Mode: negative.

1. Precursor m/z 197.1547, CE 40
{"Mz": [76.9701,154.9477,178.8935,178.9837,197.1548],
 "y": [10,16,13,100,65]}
Best ion formula, uncertain: C12H21O2-. Some main peaks are unassigned, so the spectrum may be mixed. The spectrum may be mixed. RT 549 s.

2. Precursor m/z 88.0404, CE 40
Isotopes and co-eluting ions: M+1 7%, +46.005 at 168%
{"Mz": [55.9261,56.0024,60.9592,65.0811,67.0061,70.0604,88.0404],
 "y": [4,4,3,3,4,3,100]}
Best ion formula, uncertain: C3H6NO2-. RT 550 s.

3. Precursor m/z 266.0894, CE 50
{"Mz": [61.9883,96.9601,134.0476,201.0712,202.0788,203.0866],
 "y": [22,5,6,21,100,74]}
Best ion formula, uncertain: C10H12N5O4-. Some main peaks are unassigned, so the spectrum may be mixed. The spectrum may be mixed. RT 550 s.

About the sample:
Mass spectrometer: Thermo Orbitrap Exploris 120
Run type: pooled QC
Sample: chromatography: HILIC; Atlantis Premier BEH Z-HILIC Column (2.1 × 100 mm, 1.7 μm); material: Tumor cells
Study: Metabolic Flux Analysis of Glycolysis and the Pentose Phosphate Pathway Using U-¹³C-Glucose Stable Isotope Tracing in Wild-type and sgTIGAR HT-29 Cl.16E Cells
